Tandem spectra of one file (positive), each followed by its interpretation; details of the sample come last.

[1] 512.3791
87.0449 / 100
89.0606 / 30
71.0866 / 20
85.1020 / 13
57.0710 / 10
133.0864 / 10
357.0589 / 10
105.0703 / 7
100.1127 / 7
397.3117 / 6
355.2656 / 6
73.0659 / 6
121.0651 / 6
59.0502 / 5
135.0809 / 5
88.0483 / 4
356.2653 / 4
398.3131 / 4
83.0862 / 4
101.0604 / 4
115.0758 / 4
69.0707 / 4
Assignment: Formula candidates: C25H54NO9+, score 0.29. Fragments with one fitting formula: 133.0864 C6H13O3+, 121.0651 C8H9O+, 105.0703 C8H9+, 100.1127 C6H14N+, 89.0606 C4H9O2+, 87.0449 C4H7O2+, 85.1020 C6H13+. Eluted at 14.6 min.

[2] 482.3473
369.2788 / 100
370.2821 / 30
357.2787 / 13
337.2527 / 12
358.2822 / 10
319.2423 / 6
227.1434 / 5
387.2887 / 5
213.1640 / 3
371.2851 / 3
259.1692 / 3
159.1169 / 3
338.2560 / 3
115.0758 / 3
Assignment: Tentatively COC(=O)CCC(C)C1CCC2C3C(O)CC4CC(OC(C)=O)CCC4(C)C3CC(O)C12C or a related isomer (C27H44O6, [M+NH4]+). Likely class: Steroids and steroid derivatives. Eluted at 14.7 min.
Chance of each structure for C27H44O6 [M+NH4]+: 16% COC(=O)CCC(C)C1CCC2C3C(O)CC4CC(OC(C)=O)CCC4(C)C3CC(O)C12C | 11% COC(=O)CCC(C)C1CCC2C3C(OC(C)=O)CC4CC(O)CCC4(C)C3CC(O)C12C | 73% something else
Peaks: 387.2887 C25H39O3+ (C2H9NO3 lost) | 369.2788 C25H37O2+ (C2H11NO4 lost) | 357.2787 C24H37O2+ (C3H11NO4 lost) | 337.2527 C24H33O+ (C3H15NO5 lost) | 319.2423 C24H31+ (C3H17NO6 lost) | 227.1434 C16H19O+

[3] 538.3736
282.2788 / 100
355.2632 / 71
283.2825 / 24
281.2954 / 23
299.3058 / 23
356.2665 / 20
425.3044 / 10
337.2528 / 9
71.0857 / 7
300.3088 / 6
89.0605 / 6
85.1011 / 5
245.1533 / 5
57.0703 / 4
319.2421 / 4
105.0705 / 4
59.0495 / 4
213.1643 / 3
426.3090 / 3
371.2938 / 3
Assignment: Ion formula probably C30H52NO7+. Eluted at 14.7 min.

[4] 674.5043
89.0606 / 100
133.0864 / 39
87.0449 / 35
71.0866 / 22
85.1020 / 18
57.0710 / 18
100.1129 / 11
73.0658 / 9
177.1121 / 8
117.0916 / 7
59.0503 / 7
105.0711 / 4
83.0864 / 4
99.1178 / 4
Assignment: Tentatively CCCCCCCCCCCOCCOCCOCCOCCOCCOCCOCCOCCOCCOCCOCCO or a related isomer (C33H68O12, [M+NH4]+). Eluted at 14.6 min.
Chance of each structure for C33H68O12 [M+NH4]+: 65% CCCCCCCCCCCOCCOCCOCCOCCOCCOCCOCCOCCOCCOCCOCCO | 35% something else
Peaks: 177.1121 C8H17O4+ | 133.0864 C6H13O3+ | 117.0916 C6H13O2+ | 89.0606 C4H9O2+ | 87.0449 C4H7O2+ | 85.1020 C6H13+ | 73.0658 C4H9O+ | 71.0866 C5H11+ | 59.0503 C3H7O+ | 57.0710 C4H9+

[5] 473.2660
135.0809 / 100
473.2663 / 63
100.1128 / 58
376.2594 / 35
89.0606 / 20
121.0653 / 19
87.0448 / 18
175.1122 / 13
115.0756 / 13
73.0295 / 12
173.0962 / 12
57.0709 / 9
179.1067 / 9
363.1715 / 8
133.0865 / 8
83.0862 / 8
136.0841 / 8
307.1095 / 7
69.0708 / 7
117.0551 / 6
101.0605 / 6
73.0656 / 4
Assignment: C26H42KO5+; most likely C26H42O5 as [M+K]+. No structure assigned. Another ion of the same compound would help confirm this. Eluted at 14.7 min.
Peaks: 473.2663 C26H42KO5+ precursor | 179.1067 C11H15O2+ | 175.1122 C12H15O+ | 173.0962 C12H13O+ | 135.0809 C9H11O+ | 121.0653 C8H9O+ | 117.0551 C5H9O3+ | 115.0756 C6H11O2+ | 101.0605 C5H9O2+ | 87.0448 C4H7O2+ | 83.0862 C6H11+ | 73.0295 C3H5O2+ | 69.0708 C5H9+ | 57.0709 C4H9+

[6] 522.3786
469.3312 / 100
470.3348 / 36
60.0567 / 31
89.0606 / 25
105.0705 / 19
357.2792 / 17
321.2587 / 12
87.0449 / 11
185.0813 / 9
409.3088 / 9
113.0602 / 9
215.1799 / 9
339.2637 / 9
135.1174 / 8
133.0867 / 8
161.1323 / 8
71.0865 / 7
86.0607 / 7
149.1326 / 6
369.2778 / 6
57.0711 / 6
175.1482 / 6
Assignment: C30H52NO6+; most likely C30H48O6 as [M+NH4]+. No structure assigned. Likely class: Steroids and steroid derivatives. Eluted at 14.7 min.
Peaks: 469.3312 C30H45O4+ (2 H2O + NH3 lost) | 357.2792 C24H37O2+ (C6H15NO4 lost) | 215.1799 C16H23+ | 185.0813 C9H13O4+ | 175.1482 C13H19+ | 161.1323 C12H17+ | 149.1326 C11H17+ | 135.1174 C10H15+ | 113.0602 C6H9O2+ | 105.0705 C8H9+ | 87.0449 C4H7O2+ | 71.0865 C5H11+

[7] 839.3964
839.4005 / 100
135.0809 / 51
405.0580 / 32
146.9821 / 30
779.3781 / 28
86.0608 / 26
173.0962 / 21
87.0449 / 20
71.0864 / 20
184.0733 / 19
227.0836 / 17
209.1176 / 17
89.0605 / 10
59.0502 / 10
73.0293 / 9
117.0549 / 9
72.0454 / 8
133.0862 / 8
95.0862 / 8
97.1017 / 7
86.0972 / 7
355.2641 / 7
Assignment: Mass differences fit C2H4O2 to 779.3781. Fragments with one fitting formula: 135.0809 C9H11O+, 133.0862 C6H13O3+, 117.0549 C5H9O3+, 97.1017 C7H13+, 95.0862 C7H11+, 89.0605 C4H9O2+, 87.0449 C4H7O2+, 86.0972 C5H12N+, 86.0608 C4H8NO+, 73.0293 C3H5O2+, 72.0454 C3H6NO+, 71.0864 C5H11+. Eluted at 14.7 min.

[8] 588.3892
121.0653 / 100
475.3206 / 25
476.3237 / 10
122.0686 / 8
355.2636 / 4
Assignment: C34H54NO7+; most likely C34H50O7 as [M+NH4]+. No structure assigned. Eluted at 14.6 min.
Chance of each structure for C34H50O7 [M+NH4]+: 8% COc1ccc(COC(=O)CCC(C)C2CCC3C4C(OC(C)=O)CC5CC(O)CCC5(C)C4CC(O)C23C)cc1 (in silico) | 4% COc1ccc(COC(=O)CCC(C)C2CCC3C4C(O)CC5CC(OC(C)=O)CCC5(C)C4CC(O)C23C)cc1 (in silico) | 88% something else
Peaks: 475.3206 C32H43O3+ (C2H11NO4 lost) | 355.2636 C24H35O2+ | 121.0653 C8H9O+

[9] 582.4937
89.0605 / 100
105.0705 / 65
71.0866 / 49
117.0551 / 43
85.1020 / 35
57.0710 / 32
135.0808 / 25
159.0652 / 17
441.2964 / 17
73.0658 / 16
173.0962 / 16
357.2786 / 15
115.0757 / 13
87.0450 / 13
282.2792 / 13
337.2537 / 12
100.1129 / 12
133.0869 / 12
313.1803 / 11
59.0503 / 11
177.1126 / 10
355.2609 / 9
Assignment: Tentatively CCCCCCCCCCCCCCCCCOCCOCCOCCOCCOCCOCCOCCO or a related isomer (C31H64O8, [M+NH4]+). Likely class: Organooxygen compounds. Eluted at 14.6 min.
Chance of each structure for C31H64O8 [M+NH4]+: 24% CCCCCCCCCCCCCCCCCOCCOCCOCCOCCOCCOCCOCCO | 4% CCCCCCCCCCCCCCCOCC(C)OCC(C)OCCOCCOCCOCCOCCO | 4% CCCCCCCCCCCCCCOCC(C)OCC(C)OCC(C)OCCOCCOCCOCCO | 68% something else
Peaks: 282.2792 C18H36NO+ | 173.0962 C12H13O+ | 159.0652 C7H11O4+ | 135.0808 C9H11O+ | 117.0551 C5H9O3+ | 115.0757 C6H11O2+ | 105.0705 C8H9+ | 87.0450 C4H7O2+ | 85.1020 C6H13+ | 73.0658 C4H9O+ | 71.0866 C5H11+ | 57.0710 C4H9+

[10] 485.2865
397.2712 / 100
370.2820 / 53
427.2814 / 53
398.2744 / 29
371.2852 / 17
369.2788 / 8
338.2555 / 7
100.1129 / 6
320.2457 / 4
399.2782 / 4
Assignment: Ion formula probably C27H42NaO6+. Another ion of the same compound would help confirm this. Eluted at 14.7 min.
Peaks: 427.2814 C25H40NaO4+ (C2H2O2 lost) | 397.2712 C24H38NaO3+ (C3H4O3 lost)

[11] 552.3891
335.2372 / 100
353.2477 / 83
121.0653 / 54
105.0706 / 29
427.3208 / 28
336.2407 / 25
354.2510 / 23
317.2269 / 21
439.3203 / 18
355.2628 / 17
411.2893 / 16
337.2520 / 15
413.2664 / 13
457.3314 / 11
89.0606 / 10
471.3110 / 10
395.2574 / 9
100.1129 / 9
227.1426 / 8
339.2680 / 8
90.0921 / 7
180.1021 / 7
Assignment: Ion formula probably C31H54NO7+. Another ion of the same compound would help confirm this. Some main peaks are unassigned, so the spectrum may be mixed. Eluted at 14.6 min.

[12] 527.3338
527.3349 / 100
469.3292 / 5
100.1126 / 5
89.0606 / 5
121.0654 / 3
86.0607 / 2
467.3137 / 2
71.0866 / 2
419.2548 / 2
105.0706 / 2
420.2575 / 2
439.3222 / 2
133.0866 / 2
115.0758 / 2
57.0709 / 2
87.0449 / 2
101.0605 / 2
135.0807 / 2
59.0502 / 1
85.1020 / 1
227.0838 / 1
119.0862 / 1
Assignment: Mass differences fit C2H4O2 to 467.3137. Fragments with one fitting formula: 133.0866 C6H13O3+, 121.0654 C8H9O+, 119.0862 C9H11+, 115.0758 C6H11O2+, 105.0706 C8H9+, 101.0605 C5H9O2+, 100.1126 C6H14N+, 89.0606 C4H9O2+, 87.0449 C4H7O2+, 86.0607 C4H8NO+, 85.1020 C6H13+. Eluted at 14.7 min.

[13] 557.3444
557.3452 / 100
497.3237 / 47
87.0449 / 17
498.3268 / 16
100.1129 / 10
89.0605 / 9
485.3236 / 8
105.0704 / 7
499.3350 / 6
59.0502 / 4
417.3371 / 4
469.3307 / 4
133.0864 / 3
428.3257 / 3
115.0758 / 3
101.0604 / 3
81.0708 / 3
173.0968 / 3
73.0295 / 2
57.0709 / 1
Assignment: C31H50NaO7+; most likely C31H50O7 as [M+Na]+. No structure assigned. Eluted at 14.7 min.
Peaks: 557.3452 C31H50NaO7+ precursor | 497.3237 C29H46NaO5+ (C2H4O2 lost) | 485.3236 C28H46NaO5+ (C3H4O2 lost) | 173.0968 C12H13O+ | 115.0758 C6H11O2+ | 105.0704 C8H9+ | 101.0604 C5H9O2+ | 87.0449 C4H7O2+ | 81.0708 C6H9+ | 59.0502 C3H7O+

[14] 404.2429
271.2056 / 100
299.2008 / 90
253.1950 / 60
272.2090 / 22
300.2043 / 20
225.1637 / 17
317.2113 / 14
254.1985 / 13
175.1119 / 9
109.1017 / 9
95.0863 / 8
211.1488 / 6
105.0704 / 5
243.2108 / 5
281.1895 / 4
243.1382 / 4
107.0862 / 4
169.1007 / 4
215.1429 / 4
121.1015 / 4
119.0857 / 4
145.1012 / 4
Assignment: Ion formula probably C23H34NO5+. Eluted at 14.6 min.
Peaks: 317.2113 C20H29O3+ (C3H5NO2 lost) | 299.2008 C20H27O2+ (C3H7NO3 lost) | 281.1895 C20H25O+ (C3H9NO4 lost) | 271.2056 C19H27O+ (C4H7NO4 lost) | 253.1950 C19H25+ (C4H9NO5 lost) | 243.2108 C18H27+ (C5H7NO5 lost) | 225.1637 C17H21+ (C6H13NO5 lost) | 211.1488 C16H19+ (C7H15NO5 lost) | 175.1119 C12H15O+ | 109.1017 C8H13+ | 105.0704 C8H9+ | 95.0863 C7H11+

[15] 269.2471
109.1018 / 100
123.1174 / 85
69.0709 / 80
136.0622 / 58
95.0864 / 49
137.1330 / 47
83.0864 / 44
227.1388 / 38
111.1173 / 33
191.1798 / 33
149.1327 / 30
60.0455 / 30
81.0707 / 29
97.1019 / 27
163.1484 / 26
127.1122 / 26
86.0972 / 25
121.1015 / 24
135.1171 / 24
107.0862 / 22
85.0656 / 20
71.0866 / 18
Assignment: Fragments with one fitting formula: 137.1330 C10H17+, 127.1122 C8H15O+, 123.1174 C9H15+, 111.1173 C8H15+, 109.1018 C8H13+, 97.1019 C7H13+, 95.0864 C7H11+, 85.0656 C5H9O+, 83.0864 C6H11+, 81.0707 C6H9+. Eluted at 14.7 min.

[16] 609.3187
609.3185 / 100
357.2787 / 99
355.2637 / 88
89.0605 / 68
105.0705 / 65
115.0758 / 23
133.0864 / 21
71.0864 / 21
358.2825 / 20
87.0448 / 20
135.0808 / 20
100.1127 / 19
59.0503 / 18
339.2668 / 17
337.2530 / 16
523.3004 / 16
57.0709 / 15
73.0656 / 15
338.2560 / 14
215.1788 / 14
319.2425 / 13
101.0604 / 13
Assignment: Ion formula probably C34H50KO7+. Another ion of the same compound would help confirm this. Eluted at 14.6 min.
Peaks: 609.3185 C34H50KO7+ precursor | 357.2787 C24H37O2+ | 339.2668 C19H40KO2+ | 337.2530 C24H33O+ | 319.2425 C24H31+ | 135.0808 C9H11O+ | 115.0758 C6H11O2+ | 105.0705 C8H9+ | 101.0604 C5H9O2+ | 87.0448 C4H7O2+ | 73.0656 C4H9O+ | 71.0864 C5H11+ | 59.0503 C3H7O+ | 57.0709 C4H9+

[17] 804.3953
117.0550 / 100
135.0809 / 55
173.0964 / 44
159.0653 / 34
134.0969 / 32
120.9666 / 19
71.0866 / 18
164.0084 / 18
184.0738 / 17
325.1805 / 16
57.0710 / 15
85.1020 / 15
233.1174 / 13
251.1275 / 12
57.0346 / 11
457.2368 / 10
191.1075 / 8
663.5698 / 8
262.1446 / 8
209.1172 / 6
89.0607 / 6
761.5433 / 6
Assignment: Fragments with one fitting formula: 135.0809 C9H11O+, 134.0969 C9H12N+, 117.0550 C5H9O3+, 89.0607 C4H9O2+, 85.1020 C6H13+. Eluted at 14.6 min.

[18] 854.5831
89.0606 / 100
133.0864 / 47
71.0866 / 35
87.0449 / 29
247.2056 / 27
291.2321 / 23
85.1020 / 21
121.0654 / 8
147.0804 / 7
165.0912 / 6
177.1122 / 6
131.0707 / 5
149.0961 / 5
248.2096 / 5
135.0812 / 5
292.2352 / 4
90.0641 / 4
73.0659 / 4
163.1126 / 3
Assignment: Tentatively CCCCCCCCCc1ccc(OCCOCCOCCOCCOCCOCCOCCOCCOCCOCCOCCOCCOCCOCCO)cc1 or a related isomer (C43H80O15, [M+NH4]+). Eluted at 14.6 min.
Chance of each structure for C43H80O15 [M+NH4]+: 33% CCCCCCCCCc1ccc(OCCOCCOCCOCCOCCOCCOCCOCCOCCOCCOCCOCCOCCOCCO)cc1 | 6% CCC(C)CCC(CC)c1ccc(OCCOCCOCCOCCOCCOCCOCCOCCOCCOCCOCCOCCOCCOCCO)cc1 | 4% CCCCCCC(C)(C)c1ccc(OCCOCCOCCOCCOCCOCCOCCOCCOCCOCCOCCOCCOCCOCCO)cc1 | 57% something else
Peaks: 291.2321 C19H31O2+ | 247.2056 C17H27O+ | 177.1122 C8H17O4+ | 165.0912 C10H13O2+ | 149.0961 C10H13O+ | 147.0804 C10H11O+ | 135.0812 C9H11O+ | 133.0864 C6H13O3+ | 131.0707 C6H11O3+ | 121.0654 C8H9O+ | 89.0606 C4H9O2+ | 87.0449 C4H7O2+ | 85.1020 C6H13+ | 71.0866 C5H11+

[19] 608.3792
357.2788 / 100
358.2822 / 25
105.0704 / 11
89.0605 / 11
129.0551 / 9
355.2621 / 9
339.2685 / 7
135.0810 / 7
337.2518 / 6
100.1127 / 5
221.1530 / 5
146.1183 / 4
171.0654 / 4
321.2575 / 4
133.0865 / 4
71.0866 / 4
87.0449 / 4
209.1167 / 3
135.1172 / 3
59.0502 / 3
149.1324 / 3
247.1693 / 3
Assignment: Composition C33H54NO9+; not identified further. Likely class: Steroids and steroid derivatives. This scan alone may not settle the call. Eluted at 14.7 min.
Peaks: 357.2788 C24H37O2+ | 339.2685 C24H35O+ | 337.2518 C24H33O+ | 321.2575 C24H33+ | 171.0654 C8H11O4+ | 146.1183 C7H16NO2+ | 135.0810 C9H11O+ | 129.0551 C6H9O3+ | 105.0704 C8H9+ | 100.1127 C6H14N+

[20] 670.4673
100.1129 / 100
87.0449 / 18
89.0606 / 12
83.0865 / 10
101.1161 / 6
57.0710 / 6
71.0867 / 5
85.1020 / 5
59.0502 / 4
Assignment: Formula candidates: C40H64NO7+, score 0.65. Top candidate: [M+H]+ of C40H63NO7. Under C40H64NO7+: fragment formulas: 100.1129 C6H14N+, 87.0449 C4H7O2+, 85.1020 C6H13+, 83.0865 C6H11+, 71.0867 C5H11+, 59.0502 C3H7O+, 57.0710 C4H9+. Eluted at 14.6 min.

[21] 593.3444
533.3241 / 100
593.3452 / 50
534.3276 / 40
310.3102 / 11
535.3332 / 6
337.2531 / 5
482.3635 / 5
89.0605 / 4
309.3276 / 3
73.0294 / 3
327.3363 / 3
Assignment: C34H50NaO7+; most likely C34H50O7 as [M+Na]+. No structure assigned. Eluted at 14.6 min.
Peaks: 593.3452 C34H50NaO7+ precursor | 533.3241 C32H46NaO5+ (C2H4O2 lost) | 337.2531 C24H33O+

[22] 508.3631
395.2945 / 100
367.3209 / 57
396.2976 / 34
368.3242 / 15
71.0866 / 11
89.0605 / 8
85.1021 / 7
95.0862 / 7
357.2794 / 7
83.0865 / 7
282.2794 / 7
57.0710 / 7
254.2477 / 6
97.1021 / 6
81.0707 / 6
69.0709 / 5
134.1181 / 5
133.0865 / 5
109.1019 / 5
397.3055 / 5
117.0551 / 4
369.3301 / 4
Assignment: Fragments with one fitting formula: 134.1181 C6H16NO2+, 97.1021 C7H13+, 95.0862 C7H11+, 89.0605 C4H9O2+, 85.1021 C6H13+, 83.0865 C6H11+, 81.0707 C6H9+. Eluted at 14.7 min.

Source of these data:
Organism: Fusarium fujikuroi
Instrument: Q Exactive
Medium: low-nitrogen ICI medium (6 mM NH4NO3)
Material: culture extract
Treatment: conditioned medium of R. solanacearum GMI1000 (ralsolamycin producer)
Project: Fusarium
